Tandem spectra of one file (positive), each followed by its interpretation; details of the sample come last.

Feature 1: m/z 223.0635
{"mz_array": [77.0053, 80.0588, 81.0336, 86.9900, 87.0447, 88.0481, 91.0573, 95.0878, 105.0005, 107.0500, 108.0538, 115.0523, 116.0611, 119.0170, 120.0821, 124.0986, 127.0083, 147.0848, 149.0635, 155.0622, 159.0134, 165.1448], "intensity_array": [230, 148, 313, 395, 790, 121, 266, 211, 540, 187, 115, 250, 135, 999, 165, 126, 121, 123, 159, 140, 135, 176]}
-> Neutral losses: C2H2O3 to 149.0635, C6H10O4 to 77.0053. Low-mass fragments fit 87.0447 C4H7O2+, 81.0336 C5H5O+. tR 143 s.

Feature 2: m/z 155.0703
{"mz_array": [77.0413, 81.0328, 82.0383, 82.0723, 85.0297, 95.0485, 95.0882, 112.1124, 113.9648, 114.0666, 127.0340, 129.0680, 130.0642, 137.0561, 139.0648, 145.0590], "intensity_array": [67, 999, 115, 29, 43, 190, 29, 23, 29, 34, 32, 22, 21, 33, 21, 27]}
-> The ion is C8H11O3+. This scan alone may not settle the call. tR 147 s.
Candidates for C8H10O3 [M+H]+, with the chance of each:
- methyl 3-(furan-2-yl)propanoate, COC(=O)CCc1ccco1: 15%
- methyl 3-(furan-3-yl)propanoate, COC(=O)CCc1ccoc1: 3%
- something else: 82%

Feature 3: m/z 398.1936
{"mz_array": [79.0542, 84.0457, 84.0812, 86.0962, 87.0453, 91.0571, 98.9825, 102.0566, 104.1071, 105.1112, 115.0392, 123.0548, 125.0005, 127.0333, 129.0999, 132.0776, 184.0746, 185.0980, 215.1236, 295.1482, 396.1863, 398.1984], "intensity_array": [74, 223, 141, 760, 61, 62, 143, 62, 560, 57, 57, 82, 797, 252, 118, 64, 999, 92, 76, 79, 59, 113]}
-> Assigned ions: 184.0746 C12H10NO+, 125.0005 C2H6O4P+, 86.0962 C5H12N+. Likely formula C16H32NO8P ([M+H]+, ion C16H33NO8P+). Likely class: Glycerophospholipids. tR 146 s.

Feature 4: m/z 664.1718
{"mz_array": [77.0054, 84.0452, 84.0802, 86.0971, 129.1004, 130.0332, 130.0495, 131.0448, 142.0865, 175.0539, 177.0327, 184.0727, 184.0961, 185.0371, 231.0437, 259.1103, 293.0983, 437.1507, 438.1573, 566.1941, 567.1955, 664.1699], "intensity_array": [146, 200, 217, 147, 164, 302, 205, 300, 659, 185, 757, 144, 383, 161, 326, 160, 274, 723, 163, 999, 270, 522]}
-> Neutral losses: H3PO4 to 566.1941. Low-mass fragments fit 142.0865 C7H12NO2+, 130.0495 C5H8NO3+, 84.0802 C5H10N+. tR 141 s.

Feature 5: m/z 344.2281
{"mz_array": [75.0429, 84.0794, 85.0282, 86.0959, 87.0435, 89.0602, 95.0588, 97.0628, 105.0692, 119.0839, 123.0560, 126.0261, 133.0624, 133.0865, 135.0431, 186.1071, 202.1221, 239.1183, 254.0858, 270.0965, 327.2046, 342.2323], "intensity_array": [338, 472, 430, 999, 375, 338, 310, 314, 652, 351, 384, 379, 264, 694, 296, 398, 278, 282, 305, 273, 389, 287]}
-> Best ion formula, uncertain: C14H34NO8+. This scan alone may not settle the call. tR 146 s.

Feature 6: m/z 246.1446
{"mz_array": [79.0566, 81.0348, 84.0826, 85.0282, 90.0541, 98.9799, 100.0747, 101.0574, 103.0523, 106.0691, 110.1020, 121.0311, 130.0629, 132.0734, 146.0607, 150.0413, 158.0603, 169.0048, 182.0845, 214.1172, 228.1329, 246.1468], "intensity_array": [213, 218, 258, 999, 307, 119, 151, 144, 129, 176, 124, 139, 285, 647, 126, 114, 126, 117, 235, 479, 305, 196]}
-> Best ion formula, uncertain: C10H20N3O4+. This ion alone may not settle the call. tR 141 s.

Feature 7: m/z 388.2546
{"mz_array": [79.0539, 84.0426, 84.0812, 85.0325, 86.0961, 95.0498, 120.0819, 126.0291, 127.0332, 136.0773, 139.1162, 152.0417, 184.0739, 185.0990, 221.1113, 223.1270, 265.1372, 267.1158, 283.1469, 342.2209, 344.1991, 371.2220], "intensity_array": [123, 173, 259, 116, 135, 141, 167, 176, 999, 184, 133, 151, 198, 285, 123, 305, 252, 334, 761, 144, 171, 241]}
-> Best ion formula, uncertain: C16H38NO9+. This scan alone may not settle the call. Some main peaks are unassigned, so the spectrum may be mixed. tR 147 s.

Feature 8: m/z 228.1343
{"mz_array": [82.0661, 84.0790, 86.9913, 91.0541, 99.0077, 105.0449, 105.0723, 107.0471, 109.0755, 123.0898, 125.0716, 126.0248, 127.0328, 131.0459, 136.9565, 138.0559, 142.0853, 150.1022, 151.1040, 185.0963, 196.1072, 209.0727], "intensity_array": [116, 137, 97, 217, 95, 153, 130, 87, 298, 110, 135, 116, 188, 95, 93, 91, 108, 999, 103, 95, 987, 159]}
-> Main product ions: 196.1072 C9H14N3O2+, 150.1022 C8H12N3+. Likely formula C10H17N3O3 ([M+H]+, ion C10H18N3O3+). tR 141 s.

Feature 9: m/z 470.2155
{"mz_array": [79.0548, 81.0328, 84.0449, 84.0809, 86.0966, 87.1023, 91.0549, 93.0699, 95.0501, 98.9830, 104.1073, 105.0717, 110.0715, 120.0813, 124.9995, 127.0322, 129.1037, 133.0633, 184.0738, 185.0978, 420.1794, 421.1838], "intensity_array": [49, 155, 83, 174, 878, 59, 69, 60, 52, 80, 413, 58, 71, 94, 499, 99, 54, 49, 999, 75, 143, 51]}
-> Fragments: 184.0738 C5H15NO4P+, 124.9995 C2H6O4P+, 104.1073 C5H14NO+, 86.0966 C5H12N+, 84.0809 C5H10N+, 81.0328 C5H5O+. Tentatively the lipid PC 11:1;O2 (C19H36NO10P, [M+H]+). tR 146 s.

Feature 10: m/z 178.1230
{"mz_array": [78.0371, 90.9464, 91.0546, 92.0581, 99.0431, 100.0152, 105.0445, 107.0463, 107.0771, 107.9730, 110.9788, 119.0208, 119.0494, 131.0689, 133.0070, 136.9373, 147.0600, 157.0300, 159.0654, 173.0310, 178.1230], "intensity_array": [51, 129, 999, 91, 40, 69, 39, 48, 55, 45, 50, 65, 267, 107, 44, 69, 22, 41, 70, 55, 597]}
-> The ion is C11H16NO+. This scan alone may not settle the call. tR 140 s.

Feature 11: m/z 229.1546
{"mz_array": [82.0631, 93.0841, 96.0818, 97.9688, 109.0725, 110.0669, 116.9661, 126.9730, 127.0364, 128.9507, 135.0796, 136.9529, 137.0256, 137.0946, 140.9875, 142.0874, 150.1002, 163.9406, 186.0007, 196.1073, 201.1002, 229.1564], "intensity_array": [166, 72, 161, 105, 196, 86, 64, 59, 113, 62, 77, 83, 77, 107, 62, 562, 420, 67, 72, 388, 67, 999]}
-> Unassigned. tR 138 s.

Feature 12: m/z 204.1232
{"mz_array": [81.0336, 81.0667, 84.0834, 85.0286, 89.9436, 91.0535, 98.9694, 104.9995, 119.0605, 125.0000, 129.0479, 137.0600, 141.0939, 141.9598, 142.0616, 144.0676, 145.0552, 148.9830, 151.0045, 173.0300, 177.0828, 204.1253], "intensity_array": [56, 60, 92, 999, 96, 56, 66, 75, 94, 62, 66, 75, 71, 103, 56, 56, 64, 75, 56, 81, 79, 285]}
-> Peaks explained: 137.0600 C8H9O2+, 91.0535 C7H7+, 85.0286 C4H5O2+, 81.0336 C5H5O+. Tentatively Acetylcarnitine, CC(=O)OC(CC(=O)O)C[N+](C)(C)C (C9H18NO4, [M]+). tR 137 s.
Candidates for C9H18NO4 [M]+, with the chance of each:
- Acetylcarnitine, CC(=O)OC(CC(=O)O)C[N+](C)(C)C: 56%
- something else: 44%

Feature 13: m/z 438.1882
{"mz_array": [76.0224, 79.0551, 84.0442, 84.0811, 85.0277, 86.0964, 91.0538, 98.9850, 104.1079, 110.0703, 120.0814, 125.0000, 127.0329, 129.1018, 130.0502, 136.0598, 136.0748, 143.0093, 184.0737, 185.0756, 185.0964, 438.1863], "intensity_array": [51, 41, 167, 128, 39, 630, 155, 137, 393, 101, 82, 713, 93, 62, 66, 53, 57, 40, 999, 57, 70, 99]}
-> Fragments: 184.0737 C5H15NO4P+, 125.0000 C2H6O4P+, 86.0964 C5H12N+. Tentatively the lipid LPC 10:3;O2 (C18H32NO9P, [M+H]+). tR 143 s.

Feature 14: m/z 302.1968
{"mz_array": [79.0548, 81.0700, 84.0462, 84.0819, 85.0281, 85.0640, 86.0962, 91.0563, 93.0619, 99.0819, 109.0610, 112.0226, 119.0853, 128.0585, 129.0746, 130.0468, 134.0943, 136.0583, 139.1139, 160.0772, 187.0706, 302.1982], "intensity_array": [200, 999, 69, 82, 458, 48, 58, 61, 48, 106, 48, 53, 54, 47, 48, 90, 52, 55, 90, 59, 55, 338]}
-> Best ion formula, uncertain: C15H28NO5+. tR 147 s.

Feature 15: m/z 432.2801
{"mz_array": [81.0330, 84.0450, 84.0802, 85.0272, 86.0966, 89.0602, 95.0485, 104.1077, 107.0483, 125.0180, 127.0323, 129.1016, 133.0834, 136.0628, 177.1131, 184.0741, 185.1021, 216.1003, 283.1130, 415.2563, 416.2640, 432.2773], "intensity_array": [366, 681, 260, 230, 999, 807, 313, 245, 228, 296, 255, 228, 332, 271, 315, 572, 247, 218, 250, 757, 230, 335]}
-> Low-mass fragments fit 89.0602 C4H9O2+, 86.0966 C5H12N+, 84.0450 C4H6NO+. tR 147 s.

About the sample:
Organism: Mus musculus
Mass spectrometer: maXis
Material: heart tissue
Health: uninfected control
Dataset: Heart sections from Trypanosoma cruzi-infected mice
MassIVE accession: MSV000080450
